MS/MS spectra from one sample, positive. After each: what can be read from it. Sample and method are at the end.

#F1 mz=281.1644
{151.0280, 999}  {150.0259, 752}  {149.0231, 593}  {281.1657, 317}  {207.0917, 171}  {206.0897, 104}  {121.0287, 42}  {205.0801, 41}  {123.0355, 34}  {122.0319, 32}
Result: Ion formula probably C16H23O4+. What was isolated is the M+2 isotope of that ion. tR 135 s.

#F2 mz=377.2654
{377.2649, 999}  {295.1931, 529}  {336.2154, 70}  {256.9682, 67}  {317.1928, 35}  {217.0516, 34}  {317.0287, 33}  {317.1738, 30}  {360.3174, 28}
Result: Ion formula C21H38NaO4+; adduct and structure open. Another ion of the same compound would help confirm this. tR 136 s.

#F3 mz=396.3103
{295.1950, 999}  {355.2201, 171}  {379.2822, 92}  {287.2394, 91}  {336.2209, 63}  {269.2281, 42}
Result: Ion formula C23H42NO4+; adduct and structure open. Some main peaks are unassigned, so the spectrum may be mixed. tR 136 s.

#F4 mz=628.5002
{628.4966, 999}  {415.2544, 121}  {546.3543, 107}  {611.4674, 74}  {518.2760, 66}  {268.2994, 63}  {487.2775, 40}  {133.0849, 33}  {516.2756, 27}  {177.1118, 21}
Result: Ion formula C32H70NO10+; adduct and structure open. tR 139 s.

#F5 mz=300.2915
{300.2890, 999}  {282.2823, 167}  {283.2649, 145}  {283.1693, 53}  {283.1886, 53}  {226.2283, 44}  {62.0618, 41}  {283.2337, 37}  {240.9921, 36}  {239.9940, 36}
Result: Ion formula C18H38NO2+; adduct and structure open. A better scan would help confirm this. tR 140 s.

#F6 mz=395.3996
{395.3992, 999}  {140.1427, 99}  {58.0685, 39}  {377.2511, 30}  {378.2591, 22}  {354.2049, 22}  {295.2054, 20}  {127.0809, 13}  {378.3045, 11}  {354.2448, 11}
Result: Ion formula probably C25H51N2O+. A better scan would help confirm this. tR 141 s.

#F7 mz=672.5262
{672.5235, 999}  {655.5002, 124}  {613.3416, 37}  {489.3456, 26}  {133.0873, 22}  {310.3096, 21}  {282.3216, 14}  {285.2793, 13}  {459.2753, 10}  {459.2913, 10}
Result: Ion C34H74NO11+, likely [M+NH4]+ of C34H70O11; structure open. Likely class: Organooxygen compounds. A better scan would help confirm this. (p = 0.74). tR 142 s.
Ranked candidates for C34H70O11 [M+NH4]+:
CCCCCCCCCCCCCCOCCOCCOCCOCCOCCOCCOCCOCCOCCOCCO: 0.33
something else: 0.67
Fragment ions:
285.2793 = C18H37O2+
310.3096 = C20H40NO+
655.5002 = C34H71O11+ (loss of NH3)
672.5235 = precursor

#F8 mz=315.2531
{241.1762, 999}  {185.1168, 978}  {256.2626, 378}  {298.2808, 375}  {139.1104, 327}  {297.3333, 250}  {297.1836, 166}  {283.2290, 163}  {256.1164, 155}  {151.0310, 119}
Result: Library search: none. No formula scored well. Neutral losses: CH4O to 283.2290. tR 142 s.

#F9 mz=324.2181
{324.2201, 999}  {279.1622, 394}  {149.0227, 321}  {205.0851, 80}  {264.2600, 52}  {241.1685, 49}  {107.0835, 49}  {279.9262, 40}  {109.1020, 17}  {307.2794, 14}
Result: Ion formula C18H30NO4+; adduct and structure open. A better scan would help confirm this. tR 143 s.

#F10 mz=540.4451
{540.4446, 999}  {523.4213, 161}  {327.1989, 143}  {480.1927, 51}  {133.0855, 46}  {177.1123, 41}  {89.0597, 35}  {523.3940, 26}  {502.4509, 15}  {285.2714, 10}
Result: [M+NH4]+ of C28H58O8; a weak lead is CCCCCCCCCCCCCCOCCOCCOCCOCCOCCOCCOCCO or something close to it. A better scan would help confirm this. (p = 0.56). tR 147 s.
Ranked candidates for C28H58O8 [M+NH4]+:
CCCCCCCCCCCCCCOCCOCCOCCOCCOCCOCCOCCO: 0.56
something else: 0.44
Fragment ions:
523.4213 = C28H59O8+ (loss of NH3)
540.4446 = precursor

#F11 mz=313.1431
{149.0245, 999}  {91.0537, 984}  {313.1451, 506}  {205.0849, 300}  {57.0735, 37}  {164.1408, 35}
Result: Likely Benzyl butyl phthalate, CCCCOC(=O)c1ccccc1C(=O)OCc1ccccc1 or a close isomer (C19H20O4, [M+H]+). Likely class: Benzene and substituted derivatives. (p = 0.72). tR 148 s.
Ranked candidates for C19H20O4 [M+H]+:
Benzyl butyl phthalate, CCCCOC(=O)c1ccccc1C(=O)OCc1ccccc1: 0.72
something else: 0.28
Fragment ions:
91.0537 = C7H7+
149.0245 = C8H5O3+ (loss of C11H16O)
205.0849 = C12H13O3+ (loss of C7H8O)
313.1451 = precursor

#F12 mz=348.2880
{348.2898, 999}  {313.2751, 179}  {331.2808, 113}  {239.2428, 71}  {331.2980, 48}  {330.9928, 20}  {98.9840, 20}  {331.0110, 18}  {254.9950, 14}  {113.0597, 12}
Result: Ion formula probably C20H39NNaO2+. Another ion of the same compound would help confirm this. tR 151 s.

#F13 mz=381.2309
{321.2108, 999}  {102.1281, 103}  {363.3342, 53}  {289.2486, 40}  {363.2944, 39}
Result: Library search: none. No formula scored well. Neutral losses: C2H4O2 to 321.2108. Low-mass fragments fit 102.1281 C6H16N+. tR 151 s.

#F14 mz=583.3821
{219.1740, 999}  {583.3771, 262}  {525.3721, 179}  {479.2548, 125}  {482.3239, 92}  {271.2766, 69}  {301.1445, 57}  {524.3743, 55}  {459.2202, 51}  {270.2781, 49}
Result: Ion formula probably C33H51N4O5+. (p = 0.57). tR 152 s.
Ranked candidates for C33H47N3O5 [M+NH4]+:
CC(C)(C)c1cc(Cn2c(=O)[nH]c(=O)n(Cc3cc(C(C)(C)C)c(O)c(C(C)(C)C)c3)c2=O)cc(C(C)(C)C)c1O: 0.46
something else: 0.54
Fragment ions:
219.1740 = C15H23O+
271.2766 = C16H35N2O+
482.3239 = C30H44NO4+ (loss of C3H7N3O)
525.3721 = C32H49N2O4+ (loss of CH2N2O)

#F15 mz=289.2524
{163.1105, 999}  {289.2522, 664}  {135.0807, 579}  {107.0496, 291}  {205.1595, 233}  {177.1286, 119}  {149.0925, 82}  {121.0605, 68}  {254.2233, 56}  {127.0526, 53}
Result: Ion formula probably C20H33O+. Another ion of the same compound would help confirm this. (p = 0.56). tR 153 s.
Fragment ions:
107.0496 = C7H7O+ (loss of C13H26)
135.0807 = C9H11O+ (loss of C11H22)
177.1286 = C12H17O+ (loss of C8H16)
205.1595 = C14H21O+ (loss of C6H12)
289.2522 = precursor

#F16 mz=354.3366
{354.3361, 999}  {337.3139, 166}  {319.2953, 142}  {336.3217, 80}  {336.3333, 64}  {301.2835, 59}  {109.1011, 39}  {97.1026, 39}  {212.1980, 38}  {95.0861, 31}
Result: Ion formula C22H44NO2+; adduct and structure open. A better scan would help confirm this. tR 154 s.

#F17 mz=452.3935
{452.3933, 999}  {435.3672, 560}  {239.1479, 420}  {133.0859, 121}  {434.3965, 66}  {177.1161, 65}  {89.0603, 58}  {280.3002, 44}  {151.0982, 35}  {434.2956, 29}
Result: [M+NH4]+ of C24H50O6; a weak lead is CCCCCCCCCCCCCCOCCOCCOCCOCCOCCO or something close to it. (p = 0.51). tR 154 s.
Ranked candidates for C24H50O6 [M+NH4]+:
CCCCCCCCCCCCCCOCCOCCOCCOCCOCCO: 0.43
CCCCCCCCCCCCC(C)OCCOCCOCCOCCOCCO (in silico): 0.05
something else: 0.52
Fragment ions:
239.1479 = C10H23O6+
435.3672 = C24H51O6+ (loss of NH3)
452.3933 = precursor

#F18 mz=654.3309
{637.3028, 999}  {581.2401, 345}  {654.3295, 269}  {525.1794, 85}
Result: [M+NH4]+ of C33H50O8P2; best candidate, uncertain: CC(C)(C)c1ccc(OP2(=O)OCC3(CO2)COP(=O)(Oc2ccc(C(C)(C)C)cc2C(C)(C)C)OC3)c(C(C)(C)C)c1. (p = 0.63). tR 155 s.
Ranked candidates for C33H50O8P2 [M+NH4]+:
CC(C)(C)c1ccc(OP2(=O)OCC3(CO2)COP(=O)(Oc2ccc(C(C)(C)C)cc2C(C)(C)C)OC3)c(C(C)(C)C)c1: 0.63
something else: 0.37
Fragment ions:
525.1794 = C25H35O8P2+ (loss of C8H19N)
581.2401 = C29H43O8P2+ (loss of C4H11N)
637.3028 = C33H51O8P2+ (loss of NH3)
654.3295 = precursor

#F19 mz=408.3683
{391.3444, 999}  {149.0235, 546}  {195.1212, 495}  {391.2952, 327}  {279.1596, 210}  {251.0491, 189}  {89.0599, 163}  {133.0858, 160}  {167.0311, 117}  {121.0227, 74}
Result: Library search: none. No formula scored well. Neutral losses: NH3 to 391.3444. Low-mass fragments fit 89.0599 C4H9O2+. Possible markers: 89.0599 (polyethylene glycol unit). tR 156 s.

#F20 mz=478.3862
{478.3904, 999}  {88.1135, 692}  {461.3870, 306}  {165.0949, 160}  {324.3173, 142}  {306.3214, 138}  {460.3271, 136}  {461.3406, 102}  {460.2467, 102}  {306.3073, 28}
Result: Ion formula C29H52NO4+; adduct and structure open. A better scan would help confirm this. tR 157 s.

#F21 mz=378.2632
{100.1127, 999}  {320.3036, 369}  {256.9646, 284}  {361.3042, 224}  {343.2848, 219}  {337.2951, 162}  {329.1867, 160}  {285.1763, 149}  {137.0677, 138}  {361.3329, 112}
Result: Ion formula probably C22H36NO4+. tR 158 s.

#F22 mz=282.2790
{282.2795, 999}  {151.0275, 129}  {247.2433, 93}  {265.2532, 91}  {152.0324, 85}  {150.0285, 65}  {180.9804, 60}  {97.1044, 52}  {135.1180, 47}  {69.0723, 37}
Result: Ion formula C18H36NO+; adduct and structure open. A better scan would help confirm this. tR 161 s.

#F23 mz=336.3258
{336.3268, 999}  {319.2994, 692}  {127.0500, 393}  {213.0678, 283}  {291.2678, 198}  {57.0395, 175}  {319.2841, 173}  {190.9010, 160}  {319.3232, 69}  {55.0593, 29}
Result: Ion formula C22H42NO+; adduct and structure open. A better scan would help confirm this. tR 161 s.

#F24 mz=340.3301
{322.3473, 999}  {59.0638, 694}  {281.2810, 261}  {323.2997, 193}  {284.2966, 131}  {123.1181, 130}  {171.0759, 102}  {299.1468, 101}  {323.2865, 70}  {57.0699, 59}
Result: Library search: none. No formula scored well. Low-mass fragments fit 123.1181 C9H15+, 57.0699 C4H9+. tR 161 s.

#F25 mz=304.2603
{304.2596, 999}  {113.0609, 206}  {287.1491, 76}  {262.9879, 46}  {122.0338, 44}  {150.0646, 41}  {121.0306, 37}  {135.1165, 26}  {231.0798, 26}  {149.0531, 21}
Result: Ion formula C18H35NNaO+; adduct and structure open. Another ion of the same compound would help confirm this. tR 163 s.

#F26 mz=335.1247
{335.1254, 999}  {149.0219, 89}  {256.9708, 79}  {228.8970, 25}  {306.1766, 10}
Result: Ion formula probably C19H20NaO4+. tR 163 s.

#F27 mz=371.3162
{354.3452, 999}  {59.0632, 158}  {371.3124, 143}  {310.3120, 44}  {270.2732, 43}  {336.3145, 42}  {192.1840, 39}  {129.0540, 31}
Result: Ion formula probably C22H43O4+. A better scan would help confirm this. Some main peaks are unassigned, so the spectrum may be mixed. tR 164 s.

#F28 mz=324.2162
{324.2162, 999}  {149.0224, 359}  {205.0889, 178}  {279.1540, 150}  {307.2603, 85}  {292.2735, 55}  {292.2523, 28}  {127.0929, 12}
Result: Ion formula probably C18H30NO4+. A better scan would help confirm this. tR 166 s.

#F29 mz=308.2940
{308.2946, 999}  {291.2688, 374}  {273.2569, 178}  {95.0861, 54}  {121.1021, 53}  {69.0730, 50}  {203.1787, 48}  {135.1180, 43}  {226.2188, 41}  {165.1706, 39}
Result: Ion formula C20H38NO+; adduct and structure open. A better scan would help confirm this. (p = 0.97). tR 176 s.
Fragment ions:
95.0861 = C7H11+
121.1021 = C9H13+ (loss of C11H25NO)
135.1180 = C10H15+ (loss of C10H23NO)
273.2569 = C20H33+ (loss of H2O + NH3)
291.2688 = C20H35O+ (loss of NH3)
308.2946 = precursor

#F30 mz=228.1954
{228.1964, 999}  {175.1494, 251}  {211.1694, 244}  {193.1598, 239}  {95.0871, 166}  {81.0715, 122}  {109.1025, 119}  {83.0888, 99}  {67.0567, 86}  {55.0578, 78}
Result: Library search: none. Candidate ion formulas, none certain: C13H26NO2+ 0.94. Top candidate: [M+H]+ of C13H25NO2. Under C13H26NO2+: peaks explained: 211.1694 C13H23O2+, 193.1598 C13H21O+, 175.1494 C13H19+, 109.1025 C8H13+. Neutral losses: NH3 to 211.1694, H2O + NH3 to 193.1598. tR 181 s.

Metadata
Organism: Mus musculus
Study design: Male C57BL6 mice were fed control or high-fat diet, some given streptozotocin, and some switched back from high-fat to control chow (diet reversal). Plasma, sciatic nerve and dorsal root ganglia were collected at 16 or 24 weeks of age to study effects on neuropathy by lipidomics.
Material: dorsal root ganglia
Treatment: high-fat diet plus streptozotocin
Strain: C57BL/6
Time: 16 weeks of age
Dataset: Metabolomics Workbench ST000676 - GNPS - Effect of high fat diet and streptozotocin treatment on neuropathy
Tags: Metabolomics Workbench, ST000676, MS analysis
